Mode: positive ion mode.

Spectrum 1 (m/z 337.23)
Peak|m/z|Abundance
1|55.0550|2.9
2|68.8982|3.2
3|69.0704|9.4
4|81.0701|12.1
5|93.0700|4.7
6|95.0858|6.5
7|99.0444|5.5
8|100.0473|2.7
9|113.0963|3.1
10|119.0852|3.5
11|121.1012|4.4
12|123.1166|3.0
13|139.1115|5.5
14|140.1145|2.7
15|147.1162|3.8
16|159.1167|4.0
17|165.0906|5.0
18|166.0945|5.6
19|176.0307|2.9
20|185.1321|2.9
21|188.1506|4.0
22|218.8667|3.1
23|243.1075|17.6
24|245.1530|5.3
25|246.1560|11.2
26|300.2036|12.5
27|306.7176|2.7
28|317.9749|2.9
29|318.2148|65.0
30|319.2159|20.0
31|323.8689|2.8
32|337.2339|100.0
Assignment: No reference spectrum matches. No formula scored well. Low-mass fragments fit 159.1167 C12H15+, 119.0852 C9H11+, 99.0444 C5H7O2+, 95.0858 C7H11+, 93.0700 C7H9+, 81.0701 C6H9+, 69.0704 C5H9+. Observed at 297 s.

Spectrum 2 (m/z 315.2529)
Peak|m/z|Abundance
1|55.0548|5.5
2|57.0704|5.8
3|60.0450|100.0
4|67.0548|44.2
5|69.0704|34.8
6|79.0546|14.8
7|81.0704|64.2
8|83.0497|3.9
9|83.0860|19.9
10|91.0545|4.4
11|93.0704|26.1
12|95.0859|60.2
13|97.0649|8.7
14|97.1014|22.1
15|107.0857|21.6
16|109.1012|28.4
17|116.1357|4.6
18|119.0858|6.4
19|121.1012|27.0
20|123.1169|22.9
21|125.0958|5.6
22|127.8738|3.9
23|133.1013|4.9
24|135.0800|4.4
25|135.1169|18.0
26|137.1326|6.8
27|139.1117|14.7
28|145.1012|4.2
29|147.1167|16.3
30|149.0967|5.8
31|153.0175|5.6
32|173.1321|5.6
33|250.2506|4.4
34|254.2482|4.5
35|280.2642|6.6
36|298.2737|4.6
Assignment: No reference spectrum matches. No formula scored well. Low-mass fragments fit 139.1117 C9H15O+, 137.1326 C10H17+, 123.1169 C9H15+, 109.1012 C8H13+, 107.0857 C8H11+, 97.1014 C7H13+, 97.0649 C6H9O+, 95.0859 C7H11+, 93.0704 C7H9+, 83.0860 C6H11+, 81.0704 C6H9+, 79.0546 C6H7+, 69.0704 C5H9+, 67.0548 C5H7+, 60.0450 C2H6NO+, 57.0704 C4H9+, 55.0548 C4H7+. Observed at 297 s.

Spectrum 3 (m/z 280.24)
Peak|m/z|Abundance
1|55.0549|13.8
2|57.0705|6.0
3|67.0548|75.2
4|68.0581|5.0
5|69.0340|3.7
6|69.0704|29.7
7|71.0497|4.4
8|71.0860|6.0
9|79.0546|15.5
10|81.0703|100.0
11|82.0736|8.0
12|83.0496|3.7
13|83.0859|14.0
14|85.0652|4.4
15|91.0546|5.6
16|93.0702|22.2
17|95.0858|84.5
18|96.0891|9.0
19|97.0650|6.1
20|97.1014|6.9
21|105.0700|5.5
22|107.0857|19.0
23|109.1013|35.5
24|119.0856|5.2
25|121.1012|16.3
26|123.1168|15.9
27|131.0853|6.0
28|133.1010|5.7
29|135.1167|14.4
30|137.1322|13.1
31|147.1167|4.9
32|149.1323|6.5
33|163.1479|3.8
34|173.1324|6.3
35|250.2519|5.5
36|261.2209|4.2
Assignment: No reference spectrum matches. No formula scored well. Low-mass fragments fit 149.1323 C11H17+, 137.1322 C10H17+, 133.1010 C10H13+, 123.1168 C9H15+, 119.0856 C9H11+, 109.1013 C8H13+, 107.0857 C8H11+, 105.0700 C8H9+, 97.1014 C7H13+, 97.0650 C6H9O+, 95.0858 C7H11+, 93.0702 C7H9+, 91.0546 C7H7+, 83.0859 C6H11+, 81.0703 C6H9+, 79.0546 C6H7+, 71.0860 C5H11+, 69.0704 C5H9+, 67.0548 C5H7+, 57.0705 C4H9+, 55.0549 C4H7+. Observed at 298 s.

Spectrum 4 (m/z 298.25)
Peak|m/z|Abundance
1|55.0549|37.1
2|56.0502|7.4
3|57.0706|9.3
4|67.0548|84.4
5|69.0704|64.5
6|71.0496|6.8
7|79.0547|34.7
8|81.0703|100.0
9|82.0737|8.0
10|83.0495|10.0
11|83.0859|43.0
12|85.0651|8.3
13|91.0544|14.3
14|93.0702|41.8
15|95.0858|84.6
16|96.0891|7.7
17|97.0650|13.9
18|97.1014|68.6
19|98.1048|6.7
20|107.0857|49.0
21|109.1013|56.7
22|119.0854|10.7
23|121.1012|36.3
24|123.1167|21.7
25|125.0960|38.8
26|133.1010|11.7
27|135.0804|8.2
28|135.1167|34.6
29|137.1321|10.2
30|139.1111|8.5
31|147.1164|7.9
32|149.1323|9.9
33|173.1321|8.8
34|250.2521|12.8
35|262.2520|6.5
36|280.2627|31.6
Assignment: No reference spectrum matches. No formula scored well. Low-mass fragments fit 149.1323 C11H17+, 133.1010 C10H13+, 125.0960 C8H13O+, 123.1167 C9H15+, 119.0854 C9H11+, 109.1013 C8H13+, 107.0857 C8H11+, 97.1014 C7H13+, 97.0650 C6H9O+, 95.0858 C7H11+, 93.0702 C7H9+, 91.0544 C7H7+, 85.0651 C5H9O+, 83.0859 C6H11+, 83.0495 C5H7O+, 81.0703 C6H9+, 79.0547 C6H7+, 71.0496 C4H7O+, 69.0704 C5H9+, 67.0548 C5H7+, 57.0706 C4H9+, 56.0502 C3H6N+, 55.0549 C4H7+. Observed at 298 s.

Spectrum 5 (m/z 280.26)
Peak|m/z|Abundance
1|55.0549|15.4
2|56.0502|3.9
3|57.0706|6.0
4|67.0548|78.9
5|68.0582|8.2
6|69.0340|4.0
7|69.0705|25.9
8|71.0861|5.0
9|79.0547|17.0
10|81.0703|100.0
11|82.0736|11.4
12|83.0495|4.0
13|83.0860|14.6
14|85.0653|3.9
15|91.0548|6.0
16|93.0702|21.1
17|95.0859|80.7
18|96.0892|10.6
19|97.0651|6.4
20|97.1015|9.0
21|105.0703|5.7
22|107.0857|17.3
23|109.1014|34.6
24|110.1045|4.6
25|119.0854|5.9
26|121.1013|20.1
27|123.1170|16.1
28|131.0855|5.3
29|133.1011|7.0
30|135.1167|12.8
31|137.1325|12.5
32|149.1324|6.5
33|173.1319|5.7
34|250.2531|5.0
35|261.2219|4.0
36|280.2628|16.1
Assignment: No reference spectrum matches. No formula scored well. Low-mass fragments fit 79.0547 C6H7+, 69.0705 C5H9+, 67.0548 C5H7+, 57.0706 C4H9+, 55.0549 C4H7+. Observed at 298 s.

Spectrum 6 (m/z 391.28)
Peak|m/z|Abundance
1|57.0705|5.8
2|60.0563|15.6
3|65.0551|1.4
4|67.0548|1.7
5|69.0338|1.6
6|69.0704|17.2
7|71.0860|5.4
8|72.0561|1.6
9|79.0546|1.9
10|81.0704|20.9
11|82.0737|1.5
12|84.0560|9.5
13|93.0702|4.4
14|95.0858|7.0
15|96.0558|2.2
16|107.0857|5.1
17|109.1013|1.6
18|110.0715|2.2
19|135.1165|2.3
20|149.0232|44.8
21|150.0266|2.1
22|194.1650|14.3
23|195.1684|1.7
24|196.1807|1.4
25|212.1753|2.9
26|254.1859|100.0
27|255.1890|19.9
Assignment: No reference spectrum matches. No formula scored well. Low-mass fragments fit 149.0232 C8H5O3+, 107.0857 C8H11+, 95.0858 C7H11+, 84.0560 C3H6N3+, 81.0704 C6H9+, 71.0860 C5H11+, 69.0704 C5H9+, 57.0705 C4H9+. Commonly read as 149.0232 (phthalate), though other structures fit. Observed at 300 s.

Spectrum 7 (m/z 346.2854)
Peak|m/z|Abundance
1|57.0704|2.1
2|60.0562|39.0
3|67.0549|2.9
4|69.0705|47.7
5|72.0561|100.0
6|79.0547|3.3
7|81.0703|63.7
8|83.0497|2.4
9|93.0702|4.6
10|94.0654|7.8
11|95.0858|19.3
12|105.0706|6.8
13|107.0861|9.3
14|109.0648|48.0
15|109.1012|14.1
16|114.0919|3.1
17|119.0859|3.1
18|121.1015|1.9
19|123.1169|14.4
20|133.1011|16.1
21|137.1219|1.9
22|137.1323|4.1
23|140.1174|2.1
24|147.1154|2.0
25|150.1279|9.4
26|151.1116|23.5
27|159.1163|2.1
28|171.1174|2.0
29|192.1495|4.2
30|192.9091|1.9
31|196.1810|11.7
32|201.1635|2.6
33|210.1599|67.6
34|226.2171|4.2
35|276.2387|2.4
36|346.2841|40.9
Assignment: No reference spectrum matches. No formula scored well. Low-mass fragments fit 150.1279 C10H16N+, 133.1011 C10H13+, 123.1169 C9H15+, 109.1012 C8H13+, 109.0648 C7H9O+, 107.0861 C8H11+, 105.0706 C8H9+, 95.0858 C7H11+, 94.0654 C6H8N+, 81.0703 C6H9+, 72.0561 C2H6N3+, 69.0705 C5H9+. Observed at 300 s.

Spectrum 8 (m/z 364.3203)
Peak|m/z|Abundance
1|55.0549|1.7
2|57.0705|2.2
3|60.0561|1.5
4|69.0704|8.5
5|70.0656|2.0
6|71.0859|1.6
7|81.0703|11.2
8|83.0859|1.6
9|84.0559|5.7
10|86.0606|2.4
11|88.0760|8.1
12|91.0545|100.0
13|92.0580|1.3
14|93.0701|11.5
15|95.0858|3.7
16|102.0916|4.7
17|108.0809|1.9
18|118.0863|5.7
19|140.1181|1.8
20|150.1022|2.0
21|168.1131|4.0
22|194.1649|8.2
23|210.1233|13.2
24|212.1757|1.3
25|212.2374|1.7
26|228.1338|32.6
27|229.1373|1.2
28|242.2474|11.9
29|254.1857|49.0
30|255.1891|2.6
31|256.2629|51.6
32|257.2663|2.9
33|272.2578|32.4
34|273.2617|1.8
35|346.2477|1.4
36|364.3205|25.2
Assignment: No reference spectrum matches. No formula scored well. Low-mass fragments fit 118.0863 C5H12NO2+, 93.0701 C7H9+, 91.0545 C7H7+, 88.0760 C4H10NO+, 84.0559 C3H6N3+, 81.0703 C6H9+, 69.0704 C5H9+. Commonly read as 91.0545 (benzyl or tropylium), though other structures fit. Observed at 301 s.

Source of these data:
Source: Euphorbiaceae
Mass spectrometer: Q-Exactive Plus
Preparation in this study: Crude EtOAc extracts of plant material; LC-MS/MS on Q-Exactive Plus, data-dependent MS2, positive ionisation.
Extract: ethyl acetate
Setting: New Caledonia
Method: Q-Exactive Plus, ddMS2, positive mode
Material: plant crude extract
Project: New Caledonian Euphorbiaceae part2
